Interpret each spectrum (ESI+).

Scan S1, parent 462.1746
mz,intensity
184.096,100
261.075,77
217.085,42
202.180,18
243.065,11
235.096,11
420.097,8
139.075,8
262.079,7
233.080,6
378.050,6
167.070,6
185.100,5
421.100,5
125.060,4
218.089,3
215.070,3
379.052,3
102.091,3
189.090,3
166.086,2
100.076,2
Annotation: Likely formula C23H27NO9 ([M+H]+, ion C23H28NO9+). Elutes at 211 s.
Peak assignments: 125.060 = C7H9O2+; 139.075 = C8H11O2+; 167.070 = C9H11O3+; 184.096 = C9H14NO3+; 217.085 = C13H13O3+; 233.080 = C13H13O4+; 235.096 = C13H15O4+; 243.065 = C14H11O4+; 261.075 = C14H13O5+

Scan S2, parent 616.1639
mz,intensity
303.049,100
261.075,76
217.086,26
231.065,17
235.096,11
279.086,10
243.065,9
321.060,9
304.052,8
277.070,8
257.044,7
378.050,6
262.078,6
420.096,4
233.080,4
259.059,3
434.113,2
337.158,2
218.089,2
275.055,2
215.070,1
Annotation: Likely formula C29H26O14 ([M+NH4]+, ion C29H30NO14+). A better scan would help confirm this. Elutes at 213 s.
Peak assignments: 217.086 = C13H13O3+; 231.065 = C13H11O4+; 235.096 = C13H15O4+; 243.065 = C14H11O4+; 257.044 = C14H9O5+; 261.075 = C14H13O5+; 277.070 = C14H13O6+; 279.086 = C14H15O6+; 303.049 = C15H11O7+; 321.060 = C15H13O8+

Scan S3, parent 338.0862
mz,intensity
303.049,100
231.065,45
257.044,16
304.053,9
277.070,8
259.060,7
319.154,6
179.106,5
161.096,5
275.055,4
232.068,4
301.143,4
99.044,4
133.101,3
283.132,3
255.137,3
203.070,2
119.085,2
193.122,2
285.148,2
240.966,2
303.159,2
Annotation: Tentatively alternarian acid, COc1cc(O)c(C(=O)O)c(-c2c(C)cc(C(=O)O)oc2=O)c1 or a related isomer (C15H12O8, [M+NH4]+). Elutes at 212 s.
Ranked candidates for C15H12O8 [M+NH4]+: alternarian acid, COc1cc(O)c(C(=O)O)c(-c2c(C)cc(C(=O)O)oc2=O)c1 (40%); COc1cc(O)cc(-c2c(C)cc(C(=O)O)oc2=O)c1C(=O)O (6%); COc1cc(O)c2c(=O)oc(C(=O)O)c(C(C)=CC(=O)O)c2c1 (5%); COc1cc(O)c(C(=O)O)c(-c2c(C)cc(=O)oc2C(=O)O)c1 (3%); something else (46%)
Peak assignments: 161.096 = C11H13O+ (loss of C4H3NO7); 231.065 = C13H11O4+ (loss of C2H5NO4); 257.044 = C14H9O5+ (loss of CH7NO3); 259.060 = C14H11O5+ (loss of CH5NO3); 275.055 = C14H11O6+ (loss of CH5NO2); 277.070 = C14H13O6+ (loss of CH3NO2); 303.049 = C15H11O7+ (loss of H2O + NH3)

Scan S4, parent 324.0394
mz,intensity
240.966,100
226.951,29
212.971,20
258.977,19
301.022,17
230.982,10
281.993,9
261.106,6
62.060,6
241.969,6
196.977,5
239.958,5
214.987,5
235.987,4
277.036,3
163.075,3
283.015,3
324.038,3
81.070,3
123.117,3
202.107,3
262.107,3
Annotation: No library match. Formula candidates: C12H16Cl2NO5+ 0.16. Fragments with one fitting formula: 62.060 C2H8NO+. Elutes at 207 s.

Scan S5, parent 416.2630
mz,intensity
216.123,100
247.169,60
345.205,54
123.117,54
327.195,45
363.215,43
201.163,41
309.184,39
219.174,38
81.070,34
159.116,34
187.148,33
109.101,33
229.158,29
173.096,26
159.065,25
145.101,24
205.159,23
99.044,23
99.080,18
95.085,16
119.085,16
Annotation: Tentative composition C21H38NO7+. Elutes at 209 s.
Peak assignments: 81.070 = C6H9+; 95.085 = C7H11+; 99.044 = C5H7O2+; 99.080 = C6H11O+; 109.101 = C8H13+; 119.085 = C9H11+; 123.117 = C9H15+; 145.101 = C11H13+; 159.065 = C7H11O4+; 159.116 = C12H15+; 173.096 = C12H13O+; 187.148 = C14H19+; 201.163 = C15H21+; 205.159 = C14H21O+; 216.123 = C10H18NO4+; 219.174 = C15H23O+ (loss of C6H15NO6); 327.195 = C21H27O3+ (loss of H11NO4); 345.205 = C21H29O4+ (loss of H9NO3); 363.215 = C21H31O5+ (loss of 2 H2O + NH3)

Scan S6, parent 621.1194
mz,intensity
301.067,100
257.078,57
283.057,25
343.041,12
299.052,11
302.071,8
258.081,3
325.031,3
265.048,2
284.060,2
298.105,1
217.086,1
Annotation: Likely formula C29H26O14 ([M+Na]+, ion C29H26NaO14+). This ion alone may not settle the call. Elutes at 212 s.
Peak assignments: 257.078 = C13H14NaO4+; 283.057 = C14H12NaO5+; 299.052 = C14H12NaO6+; 301.067 = C14H14NaO6+; 343.041 = C15H12NaO8+

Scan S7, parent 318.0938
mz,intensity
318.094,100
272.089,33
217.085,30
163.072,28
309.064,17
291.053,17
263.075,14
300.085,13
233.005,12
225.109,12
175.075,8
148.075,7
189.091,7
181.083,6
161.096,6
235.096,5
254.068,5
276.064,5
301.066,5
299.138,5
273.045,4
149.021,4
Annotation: Tentative composition C14H17NNaO6+. Elutes at 212 s.
Peak assignments: 148.075 = C9H10NO+ (loss of C5H7NaO5); 149.021 = C6H6NaO3+ (loss of C8H11NO3); 161.096 = C11H13O+ (loss of C3H4NNaO5); 163.072 = C8H12NaO2+ (loss of C6H5NO4); 175.075 = C11H11O2+ (loss of C3H6NNaO4); 181.083 = C8H14NaO3+ (loss of C6H3NO3); 189.091 = C12H13O2+ (loss of C2H4NNaO4); 217.085 = C13H13O3+ (loss of CH4NNaO3); 233.005 = C9H6NaO6+ (loss of C5H11N); 235.096 = C13H15O4+ (loss of CH2NNaO2); 263.075 = C11H14NNaO5+•; 272.089 = C13H15NNaO4+ (loss of CH2O2); 300.085 = C14H15NNaO5+ (loss of H2O); 301.066 = C14H14NaO6+ (loss of NH3); 318.094 = C14H17NNaO6+ precursor

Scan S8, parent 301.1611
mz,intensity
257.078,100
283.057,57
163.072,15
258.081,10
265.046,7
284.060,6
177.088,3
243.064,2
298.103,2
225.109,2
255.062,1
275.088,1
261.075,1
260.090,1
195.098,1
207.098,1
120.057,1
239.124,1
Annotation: The ion is C11H21N6O4+. A better scan would help confirm this. Some main peaks are unassigned, so the spectrum may be mixed. Elutes at 209 s.

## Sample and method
Sample origin: Alternaria
Acquired on: Q Exactive
Preparation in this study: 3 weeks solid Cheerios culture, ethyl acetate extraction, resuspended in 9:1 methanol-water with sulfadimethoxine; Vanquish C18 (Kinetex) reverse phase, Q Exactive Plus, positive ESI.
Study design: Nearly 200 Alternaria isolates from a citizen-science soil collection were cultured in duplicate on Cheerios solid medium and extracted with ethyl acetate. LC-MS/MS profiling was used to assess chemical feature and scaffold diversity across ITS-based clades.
Material: fungal culture extract
Extract: ethyl acetate
Time: 3 weeks
Method: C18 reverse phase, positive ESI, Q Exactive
Study: Chemical and Genetic Fungal Diversity
